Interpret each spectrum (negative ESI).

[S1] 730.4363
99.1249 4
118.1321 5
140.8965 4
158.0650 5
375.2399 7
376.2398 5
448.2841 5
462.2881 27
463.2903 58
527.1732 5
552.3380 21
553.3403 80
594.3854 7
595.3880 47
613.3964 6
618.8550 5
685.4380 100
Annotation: Formula candidates: C37H64NO13- 0.22. Eluted at 8.9 min. Collision energy 35.

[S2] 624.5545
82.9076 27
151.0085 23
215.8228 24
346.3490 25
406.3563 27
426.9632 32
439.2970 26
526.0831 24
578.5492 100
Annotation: Best ion formula, uncertain: C38H74NO5-. Much of the strong signal is not assigned to this ion. Eluted at 8.9 min. Collision energy 35.

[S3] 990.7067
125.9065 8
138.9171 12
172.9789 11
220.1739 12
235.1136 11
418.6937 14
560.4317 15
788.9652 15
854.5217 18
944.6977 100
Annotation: Best ion formula, uncertain: C53H100NO15-. A better scan would help confirm this. Eluted at 8.9 min. Collision energy 35.
Annotated peaks: 944.6977: C52H98NO13- loss of CH2O2; 235.1136: C17H15O-

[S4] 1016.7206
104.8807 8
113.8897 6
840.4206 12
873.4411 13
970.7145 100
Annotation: Best ion formula, uncertain: C55H102NO15-. Eluted at 8.9 min. Collision energy 35.
Annotated peaks: 970.7145: C54H100NO13- loss of CH2O2

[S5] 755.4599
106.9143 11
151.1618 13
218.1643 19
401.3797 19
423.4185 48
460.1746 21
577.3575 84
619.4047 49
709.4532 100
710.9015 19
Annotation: Formula candidates: C46H63N2O7- 0.11. Losses from the precursor: CH2O2 to 709.4532. The spectrum may be mixed. Eluted at 8.9 min. Collision energy 35.

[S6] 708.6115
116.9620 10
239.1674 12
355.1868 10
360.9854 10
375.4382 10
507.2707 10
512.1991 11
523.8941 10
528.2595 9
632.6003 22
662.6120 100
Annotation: Best ion formula, uncertain: C43H82NO6-. Eluted at 8.9 min. Collision energy 35.
Annotated peaks: 662.6120: C42H80NO4- loss of CH2O2; 632.6003: C41H78NO3- loss of C2H4O3

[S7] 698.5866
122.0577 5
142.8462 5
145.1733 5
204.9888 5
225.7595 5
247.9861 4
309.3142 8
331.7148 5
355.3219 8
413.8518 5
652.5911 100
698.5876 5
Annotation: Likely inorganic or metal-containing ion. Eluted at 8.9 min. Collision energy 35.

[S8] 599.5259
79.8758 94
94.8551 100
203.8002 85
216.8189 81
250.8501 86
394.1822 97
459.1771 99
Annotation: Likely inorganic or metal-containing ion. Eluted at 8.9 min. Collision energy 35.

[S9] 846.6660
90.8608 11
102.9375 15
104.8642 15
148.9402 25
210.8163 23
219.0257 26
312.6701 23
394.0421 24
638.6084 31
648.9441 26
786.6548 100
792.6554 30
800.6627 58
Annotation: Composition C47H92NO11-; not identified further. A better scan would help confirm this. Eluted at 8.9 min. Collision energy 35.
Annotated peaks: 800.6627: C46H90NO9- loss of CH2O2; 792.6554: C44H90NO10- loss of C3H2O; 638.6084: C40H80NO4-

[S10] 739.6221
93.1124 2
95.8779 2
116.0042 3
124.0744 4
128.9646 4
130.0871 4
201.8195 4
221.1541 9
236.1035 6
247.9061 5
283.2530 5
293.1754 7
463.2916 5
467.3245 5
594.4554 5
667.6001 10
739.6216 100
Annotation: Best ion formula, uncertain: C48H83O5-. This ion alone may not settle the call. Eluted at 8.9 min. Collision energy 35.

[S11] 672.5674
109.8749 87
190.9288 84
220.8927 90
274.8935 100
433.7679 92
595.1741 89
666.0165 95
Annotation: Likely inorganic or metal-containing ion. Eluted at 8.9 min. Collision energy 35.

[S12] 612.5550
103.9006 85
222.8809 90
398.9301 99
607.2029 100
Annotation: Likely inorganic or metal-containing ion. Eluted at 8.9 min. Collision energy 35.

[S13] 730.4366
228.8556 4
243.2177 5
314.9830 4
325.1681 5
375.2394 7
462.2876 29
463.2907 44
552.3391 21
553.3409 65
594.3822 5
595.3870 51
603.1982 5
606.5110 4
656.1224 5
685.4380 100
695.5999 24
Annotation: Formula candidates: C37H64NO13- 0.20. Eluted at 8.9 min. Collision energy 35.

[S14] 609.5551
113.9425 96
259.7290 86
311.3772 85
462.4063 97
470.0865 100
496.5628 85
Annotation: Best ion formula, uncertain: C37H73N2O4-. A better scan would help confirm this. Much of the strong signal is not assigned to this ion. Eluted at 8.9 min. Collision energy 35.

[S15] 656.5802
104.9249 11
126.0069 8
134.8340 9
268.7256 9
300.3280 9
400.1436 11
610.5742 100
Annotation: Best ion formula, uncertain: C39H78NO6-. The spectrum may be mixed. Eluted at 8.9 min. Collision energy 35.
Annotated peaks: 610.5742: C38H76NO4- loss of CH2O2; 300.3280: C19H42NO-

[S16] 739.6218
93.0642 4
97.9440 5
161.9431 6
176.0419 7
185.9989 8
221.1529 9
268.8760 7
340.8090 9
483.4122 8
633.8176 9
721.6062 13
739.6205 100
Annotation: Best ion formula, uncertain: C48H83O5-. This ion alone may not settle the call. Eluted at 9.0 min. Collision energy 35.

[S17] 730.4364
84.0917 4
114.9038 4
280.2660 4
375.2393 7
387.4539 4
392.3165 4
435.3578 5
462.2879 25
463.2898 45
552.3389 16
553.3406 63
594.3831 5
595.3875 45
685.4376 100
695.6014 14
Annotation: Formula candidates: C37H64NO13- 0.21. Eluted at 9.0 min. Collision energy 35.

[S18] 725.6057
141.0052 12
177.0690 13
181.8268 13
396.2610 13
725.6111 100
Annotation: Best ion formula, uncertain: C47H81O5-. This ion alone may not settle the call. Eluted at 9.0 min. Collision energy 35.

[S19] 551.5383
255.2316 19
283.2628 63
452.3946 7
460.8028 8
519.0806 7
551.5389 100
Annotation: C36H71O3-; most likely C36H72O3 as [M-H]-. No structure assigned. Class: Fatty Acyls. A better scan would help confirm this. Eluted at 9.0 min. Collision energy 35.
Annotated peaks: 551.5389: C36H71O3- precursor; 283.2628: C18H35O2-; 255.2316: C16H31O2-

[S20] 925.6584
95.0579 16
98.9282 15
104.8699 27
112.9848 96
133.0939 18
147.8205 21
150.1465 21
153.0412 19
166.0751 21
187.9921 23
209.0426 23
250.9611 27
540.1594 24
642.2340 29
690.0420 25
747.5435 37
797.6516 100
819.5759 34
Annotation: Best ion formula, uncertain: C49H95N2NaO10P-. This ion alone may not settle the call. Eluted at 9.0 min. Collision energy 35.
Annotated peaks: 153.0412: C4H9O6-; 112.9848: C2H2NaO4-; 95.0579: C3H8N2Na-

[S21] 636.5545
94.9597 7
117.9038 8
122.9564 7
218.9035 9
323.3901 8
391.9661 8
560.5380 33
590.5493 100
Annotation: Best ion formula, uncertain: C39H74NO5-. Eluted at 9.0 min. Collision energy 35.
Annotated peaks: 590.5493: C38H72NO3- loss of CH2O2; 560.5380: C37H70NO2- loss of C2H4O3

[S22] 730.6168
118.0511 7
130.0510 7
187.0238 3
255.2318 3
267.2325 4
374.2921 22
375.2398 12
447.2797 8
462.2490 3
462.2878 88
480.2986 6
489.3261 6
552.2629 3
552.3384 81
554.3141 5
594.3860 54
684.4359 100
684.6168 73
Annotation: Best ion formula, uncertain: C42H84NO8-. This ion alone may not settle the call. Much of the strong signal is not assigned to this ion. The spectrum may be mixed. Eluted at 9.0 min. Collision energy 35.

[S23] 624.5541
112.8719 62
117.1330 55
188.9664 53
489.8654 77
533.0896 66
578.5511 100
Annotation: Best ion formula, uncertain: C38H74NO5-. Much of the strong signal is not assigned to this ion. Eluted at 9.0 min. Collision energy 35.

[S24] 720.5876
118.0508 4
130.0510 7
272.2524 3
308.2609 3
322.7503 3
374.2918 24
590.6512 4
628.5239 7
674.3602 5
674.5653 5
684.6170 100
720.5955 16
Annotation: A weak lead: Cer 41:0;O5, C41H83NO6, [M+Cl]-. Eluted at 9.0 min. Collision energy 35.
Annotated peaks: 720.5955: C41H83ClNO6- precursor; 684.6170: C41H82NO6- loss of HCl; 374.2918: C20H40NO5-; 130.0510: C5H8NO3-; 118.0508: C4H8NO3-

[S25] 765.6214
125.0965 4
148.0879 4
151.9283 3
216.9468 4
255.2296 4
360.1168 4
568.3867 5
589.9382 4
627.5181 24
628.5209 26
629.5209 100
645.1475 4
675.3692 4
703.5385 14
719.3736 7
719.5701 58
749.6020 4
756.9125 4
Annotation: Best ion formula, uncertain: C46H85O8-. This ion alone may not settle the call. Much of the strong signal is not assigned to this ion. The spectrum may be mixed. Eluted at 9.1 min. Collision energy 35.

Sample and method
Sample origin: Homo sapiens
Instrument: Obitrap ID-X Tribrid
Study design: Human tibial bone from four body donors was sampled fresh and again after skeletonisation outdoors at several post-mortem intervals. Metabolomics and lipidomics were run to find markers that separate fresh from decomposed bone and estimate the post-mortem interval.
This injection: material: tibial bone; time: 219 days post-mortem; decomposition stage: Skeletonised; clinical group: deceased body donor; method: HILIC, negative ESI, metabolomics
Data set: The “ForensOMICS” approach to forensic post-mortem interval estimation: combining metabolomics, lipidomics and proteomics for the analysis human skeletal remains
